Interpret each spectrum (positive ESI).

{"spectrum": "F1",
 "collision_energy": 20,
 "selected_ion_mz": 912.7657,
 "ms2": [[877.7260,1000,"C57H97O6+ (loss of H2O + NH3)"],[878.7385,643,"C57H98O6+•"],[598.4999,423,"C35H68NO6+"],[597.5071,408,"C36H69O6+"],[878.6933,272],[597.4763,246],[877.7776,220],[599.5025,159],[600.5298,156],[337.2645,152],[261.2217,101,"C18H29O+"],[879.7207,92],[109.1003,89,"C8H13+"],[879.7564,80],[237.1490,72,"C14H21O3+"],[328.7879,70],[187.1380,68],[259.2100,64],[765.6314,62],[599.4769,60],[185.1285,53],[859.7538,52],[173.1282,49],[338.2767,46],[203.1811,46],[596.4698,46,"C38H62NO4+"],[603.7433,46],[149.1365,45]]}
Ion formula probably C57H102NO7+. Retention 401 s.

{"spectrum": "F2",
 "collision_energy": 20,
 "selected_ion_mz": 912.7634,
 "ms2": [[877.7164,1000],[878.7246,808,"C56H96NO6+ (loss of CH6O)"],[597.4890,517,"C39H65O4+"],[879.7075,338],[877.7534,319,"C57H99NO5+•"],[285.2097,311,"C19H27NO+•"],[134.0972,240],[599.5005,201,"C39H67O4+"],[485.4047,150],[598.4763,143],[617.5038,113,"C38H67NO5+•"],[555.4554,108],[598.5086,101,"C35H68NO6+"],[261.2278,94],[879.7556,78],[912.7679,67,"C57H102NO7+ (precursor)"],[261.2136,62],[175.1429,60],[175.1297,56],[523.4753,55],[262.2314,54],[317.2508,53],[161.1331,49,"C12H17+"],[542.4963,49,"C36H64NO2+"],[339.3011,43],[388.6503,41]]}
Ion formula probably C57H102NO7+. Retention 402 s.

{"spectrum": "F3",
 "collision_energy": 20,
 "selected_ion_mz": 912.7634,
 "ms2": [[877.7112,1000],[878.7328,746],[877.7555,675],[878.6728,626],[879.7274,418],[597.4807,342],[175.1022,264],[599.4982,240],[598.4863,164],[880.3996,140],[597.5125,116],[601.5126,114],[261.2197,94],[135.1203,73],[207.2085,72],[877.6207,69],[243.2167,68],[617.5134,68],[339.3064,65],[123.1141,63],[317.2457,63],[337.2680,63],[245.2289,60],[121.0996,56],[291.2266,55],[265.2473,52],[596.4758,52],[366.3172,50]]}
The ion is C57H102NO7+. A better scan would help confirm this. Retention 402 s.

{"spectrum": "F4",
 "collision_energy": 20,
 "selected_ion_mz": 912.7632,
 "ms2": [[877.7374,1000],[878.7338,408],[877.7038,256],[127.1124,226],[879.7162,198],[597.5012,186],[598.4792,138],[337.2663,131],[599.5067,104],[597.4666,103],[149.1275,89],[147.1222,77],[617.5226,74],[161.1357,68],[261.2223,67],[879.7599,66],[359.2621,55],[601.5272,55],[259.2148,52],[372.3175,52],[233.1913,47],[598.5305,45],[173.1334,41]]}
Ion formula probably C57H102NO7+. A better scan would help confirm this. Retention 402 s.

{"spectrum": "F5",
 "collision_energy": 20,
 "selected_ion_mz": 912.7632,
 "ms2": [[877.7289,1000,"C57H97O6+ (loss of H2O + NH3)"],[878.7327,607,"C57H98O6+•"],[879.7344,261],[599.5006,260,"C39H67O4+"],[597.4738,241,"C35H65O7+"],[524.4606,180,"C36H60O2+•"],[598.4883,174],[597.5052,156,"C36H69O6+"],[879.6933,154],[317.2482,87,"C21H33O2+"],[261.2260,83],[859.7492,65],[598.5095,64],[600.5367,59,"C39H70NO3+"],[397.3322,59,"C24H45O4+"],[243.2220,57],[595.4796,55],[261.2097,55],[599.5359,51,"C40H71O3+"],[861.7031,47],[177.1743,46],[860.7710,46],[233.2228,43],[271.2130,41]]}
Ion formula probably C57H102NO7+. Retention 402 s.

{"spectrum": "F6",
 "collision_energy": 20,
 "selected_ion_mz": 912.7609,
 "ms2": [[877.7308,1000,"C57H97O6+ (loss of H2O + NH3)"],[165.1615,430],[599.4952,403,"C38H65NO4+•"],[878.7423,387,"C57H98O6+•"],[878.7098,319],[597.4835,302,"C39H65O4+"],[595.4785,171,"C35H65NO6+•"],[877.7781,153],[617.5021,151,"C38H67NO5+•"],[879.7466,133],[879.7174,130],[598.4847,129],[143.1072,128,"C8H15O2+"],[600.4959,114],[259.1980,99],[543.5004,97,"C33H67O5+"],[614.4770,95,"C38H64NO5+"],[641.4217,93],[505.4426,75],[338.2726,74],[859.7280,71],[163.1465,70],[261.2188,68],[337.2631,66],[599.5383,64,"C40H71O3+"],[109.1030,64],[523.4510,60,"C36H59O2+"],[611.4481,60]]}
Ion formula probably C57H102NO7+. Retention 403 s.

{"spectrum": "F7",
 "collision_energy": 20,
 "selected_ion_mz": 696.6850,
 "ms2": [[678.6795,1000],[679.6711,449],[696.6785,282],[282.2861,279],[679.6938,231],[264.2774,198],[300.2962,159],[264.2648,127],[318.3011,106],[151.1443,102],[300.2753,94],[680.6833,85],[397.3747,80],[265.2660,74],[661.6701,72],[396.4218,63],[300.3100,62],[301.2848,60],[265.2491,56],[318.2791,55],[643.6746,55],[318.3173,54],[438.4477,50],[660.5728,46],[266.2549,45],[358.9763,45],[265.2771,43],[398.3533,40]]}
Tentatively the lipid Cer 44:0;O3 (C44H89NO4, [M+H]+). Some main peaks are unassigned, so the spectrum may be mixed. Retention 409 s.

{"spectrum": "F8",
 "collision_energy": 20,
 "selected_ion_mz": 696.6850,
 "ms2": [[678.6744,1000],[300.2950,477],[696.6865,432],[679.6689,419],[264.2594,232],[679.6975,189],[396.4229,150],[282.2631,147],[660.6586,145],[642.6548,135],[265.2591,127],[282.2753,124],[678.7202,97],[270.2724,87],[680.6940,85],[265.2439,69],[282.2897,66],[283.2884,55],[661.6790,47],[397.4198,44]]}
Ion C44H90NO4+, likely [M+H]+ of C44H89NO4; structure open. Retention 409 s.

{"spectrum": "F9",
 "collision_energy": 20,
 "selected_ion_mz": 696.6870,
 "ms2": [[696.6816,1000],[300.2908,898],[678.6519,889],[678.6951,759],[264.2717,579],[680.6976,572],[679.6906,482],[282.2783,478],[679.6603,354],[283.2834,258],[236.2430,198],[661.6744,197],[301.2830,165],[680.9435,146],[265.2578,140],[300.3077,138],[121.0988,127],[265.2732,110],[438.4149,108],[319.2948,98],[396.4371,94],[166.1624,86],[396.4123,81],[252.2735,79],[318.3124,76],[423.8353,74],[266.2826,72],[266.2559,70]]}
Ion formula probably C44H90NO4+. Retention 410 s.

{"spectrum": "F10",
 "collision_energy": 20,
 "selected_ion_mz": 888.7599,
 "ms2": [[853.7266,1000,"C55H97O6+ (loss of H2O + NH3)"],[854.7355,893,"C55H98O6+•"],[573.4926,655],[261.2278,420],[313.2751,311,"C19H37O3+"],[589.5028,309,"C34H69O7+"],[598.4862,306],[575.4895,238,"C33H67O7+"],[599.5117,221],[853.6901,218],[855.7298,205],[574.4952,159],[576.5106,154,"C37H68O4+•"],[597.4750,153,"C35H65O7+"],[575.5213,118,"C34H71O6+"],[341.2487,116,"C23H33O2+"],[617.5341,113,"C36H73O7+"],[601.2960,105],[149.1368,97],[262.2238,97],[243.2122,87,"C18H27+"],[241.1891,79],[524.4507,69],[261.2115,68],[263.2393,67],[575.4446,66],[311.2604,64],[499.3837,61]]}
Ion formula probably C55H102NO7+. Retention 410 s.

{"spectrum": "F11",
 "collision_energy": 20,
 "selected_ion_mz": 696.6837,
 "ms2": [[678.6777,1000,"C44H88NO3+ (loss of H2O)"],[679.6793,760],[696.6898,571,"C44H90NO4+ (precursor)"],[300.2938,565],[282.2848,508],[679.6576,267,"C44H87O4+ (loss of NH3)"],[282.2719,259],[264.2774,201],[660.6645,199,"C44H86NO2+ (loss of 2 H2O)"],[265.2551,198],[318.3021,177,"C18H40NO3+"],[680.6516,162,"C43H86NO4+ (loss of CH4)"],[265.2803,91],[661.7015,79],[264.2632,78],[678.6243,66],[266.2560,58],[169.0855,53,"C9H13O3+"],[642.6794,52],[662.6497,49,"C43H84NO3+ (loss of CH6O)"],[643.6473,48],[318.2751,46],[396.4218,45,"C26H54NO+"]]}
Ion C44H90NO4+, likely [M+H]+ of C44H89NO4; structure open. A better scan would help confirm this. Retention 410 s.

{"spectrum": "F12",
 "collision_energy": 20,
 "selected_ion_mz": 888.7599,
 "ms2": [[853.7252,1000,"C55H97O6+ (loss of H2O + NH3)"],[854.7030,706],[575.4901,444,"C33H67O7+"],[598.4926,361,"C39H66O4+•"],[261.2251,333],[319.2522,317,"C20H33NO2+•"],[597.4853,271],[573.4825,245],[855.7340,157,"C54H97NO6+•"],[599.4969,147],[541.4592,113,"C36H61O3+"],[854.7641,93],[597.4547,81],[576.5089,75],[835.7037,71],[670.5596,60,"C39H76NO7+"],[149.1350,59],[599.4702,58],[339.2667,57,"C24H35O+"],[127.0699,55],[269.2253,52,"C20H29+"],[597.5146,49],[163.1521,49],[598.4652,48,"C34H64NO7+"],[573.3242,44],[574.4810,43,"C36H64NO4+"],[320.9986,43],[730.6299,43,"C46H84NO5+"]]}
Ion formula probably C55H102NO7+. A better scan would help confirm this. Retention 411 s.

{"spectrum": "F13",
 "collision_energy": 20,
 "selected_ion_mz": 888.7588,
 "ms2": [[853.7233,1000,"C55H97O6+ (loss of H2O + NH3)"],[854.7336,618,"C55H98O6+•"],[855.7211,362],[261.2157,289],[573.4873,283,"C37H65O4+"],[597.4883,281],[575.5031,254,"C37H67O4+"],[598.4978,140,"C39H66O4+•"],[599.4974,135],[244.2103,130],[599.4748,113],[137.1270,110],[599.5235,106,"C36H71O6+"],[576.5060,106],[573.5157,100],[262.2235,92],[243.2109,91,"C18H27+"],[575.4767,87],[261.2285,87],[574.4863,75,"C36H64NO4+"],[523.4666,74],[598.4683,67,"C34H64NO7+"],[835.6804,66],[597.4604,65],[601.5165,62,"C39H69O4+"],[600.5146,60],[856.7435,54,"C54H98NO6+ (loss of CH4O)"],[109.1028,52]]}
Ion formula probably C55H102NO7+. Retention 411 s.

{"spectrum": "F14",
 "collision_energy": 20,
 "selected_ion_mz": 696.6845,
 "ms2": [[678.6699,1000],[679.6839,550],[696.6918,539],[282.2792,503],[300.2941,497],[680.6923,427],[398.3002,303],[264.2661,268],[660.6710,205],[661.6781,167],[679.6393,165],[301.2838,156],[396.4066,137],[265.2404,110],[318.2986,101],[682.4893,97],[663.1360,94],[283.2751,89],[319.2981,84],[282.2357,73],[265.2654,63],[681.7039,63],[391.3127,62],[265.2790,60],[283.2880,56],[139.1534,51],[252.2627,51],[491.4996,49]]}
Ion formula probably C44H90NO4+. Retention 411 s.

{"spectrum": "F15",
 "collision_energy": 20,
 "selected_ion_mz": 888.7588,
 "ms2": [[853.7252,1000,"C55H97O6+ (loss of H2O + NH3)"],[854.7314,767,"C55H98O6+•"],[597.4847,451],[261.2223,413,"C18H29O+"],[575.4897,392,"C33H67O7+"],[573.4839,267,"C37H65O4+"],[598.4839,255],[835.7070,210],[367.3229,182],[105.0715,156],[574.4926,155,"C37H66O4+•"],[855.7365,152],[337.2737,146,"C21H37O3+"],[599.5010,130,"C39H67O4+"],[318.2602,119],[255.2267,105],[575.5162,101],[600.5073,101,"C39H68O4+•"],[262.2245,91],[489.1813,79],[313.2634,76],[598.5150,76],[576.5041,73],[243.2276,68],[573.5131,67],[239.1688,64],[601.4951,64],[147.1185,61]]}
Ion formula probably C55H102NO7+. Retention 411 s.

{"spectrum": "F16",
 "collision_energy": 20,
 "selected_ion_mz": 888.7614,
 "ms2": [[853.7266,1000,"C55H97O6+ (loss of H2O + NH3)"],[854.7235,517,"C54H96NO6+ (loss of CH6O)"],[573.4814,472],[597.4940,472],[261.2253,387],[575.5023,262,"C37H67O4+"],[599.4822,260],[263.2250,222,"C17H29NO+•"],[854.7540,149],[597.4524,133],[576.4961,132],[313.2750,127,"C19H37O3+"],[598.4980,103],[855.7162,103],[523.4475,98],[149.1350,86],[243.2040,76],[575.4695,71,"C36H63O5+"],[585.4592,68],[574.4689,62,"C32H64NO7+"],[245.2200,61],[121.1028,59],[175.1438,55],[589.4636,51],[599.5184,50],[855.7592,48],[715.5595,48],[177.1669,45]]}
Ion formula probably C55H102NO7+. Retention 412 s.

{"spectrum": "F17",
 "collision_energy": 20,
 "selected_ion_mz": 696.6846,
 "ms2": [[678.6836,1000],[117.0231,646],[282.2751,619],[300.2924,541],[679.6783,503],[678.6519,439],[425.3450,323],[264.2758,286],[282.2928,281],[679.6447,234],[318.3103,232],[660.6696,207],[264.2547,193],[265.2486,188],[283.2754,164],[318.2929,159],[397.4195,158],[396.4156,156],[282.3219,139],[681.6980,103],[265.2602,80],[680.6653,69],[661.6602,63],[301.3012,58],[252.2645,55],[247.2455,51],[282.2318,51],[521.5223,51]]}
Ion formula probably C44H90NO4+. Retention 412 s.

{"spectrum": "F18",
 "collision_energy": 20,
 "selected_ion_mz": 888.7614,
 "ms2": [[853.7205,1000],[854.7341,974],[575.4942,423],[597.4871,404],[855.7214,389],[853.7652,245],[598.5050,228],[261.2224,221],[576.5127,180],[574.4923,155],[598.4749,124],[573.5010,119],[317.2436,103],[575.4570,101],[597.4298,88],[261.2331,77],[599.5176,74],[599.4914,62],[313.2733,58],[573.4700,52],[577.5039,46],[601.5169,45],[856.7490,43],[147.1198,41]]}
Ion formula probably C55H102NO7+. A better scan would help confirm this. Retention 412 s.

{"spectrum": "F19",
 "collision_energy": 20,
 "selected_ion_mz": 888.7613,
 "ms2": [[853.7280,1000,"C55H97O6+ (loss of H2O + NH3)"],[854.7320,553,"C55H98O6+•"],[597.4819,349],[575.4953,186,"C36H65NO4+•"],[855.7172,140],[261.2189,140],[261.2313,91],[313.2636,91],[317.2454,89,"C21H33O2+"],[133.0926,86],[573.4968,82],[243.2183,76],[835.7216,70,"C55H95O5+ (loss of 2 H2O + NH3)"],[149.1350,70],[599.4894,69],[245.2307,64],[263.2377,62,"C18H31O+"],[576.5110,60],[573.4739,57,"C33H65O7+"],[598.4808,56],[599.5132,56],[854.7853,53],[576.4849,52,"C32H66NO7+"],[233.2269,51,"C17H29+"],[313.2860,50],[574.4901,48],[601.4963,45],[401.3243,45,"C23H45O5+"]]}
Ion formula probably C55H102NO7+. Retention 413 s.

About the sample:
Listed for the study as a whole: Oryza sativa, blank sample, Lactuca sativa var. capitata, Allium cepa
MS platform: Waters Xevo G2 Q-Tof
This injection: tissue: caryopsis; cultivar: Jarjan; bio material: MAFF:JP71261
Data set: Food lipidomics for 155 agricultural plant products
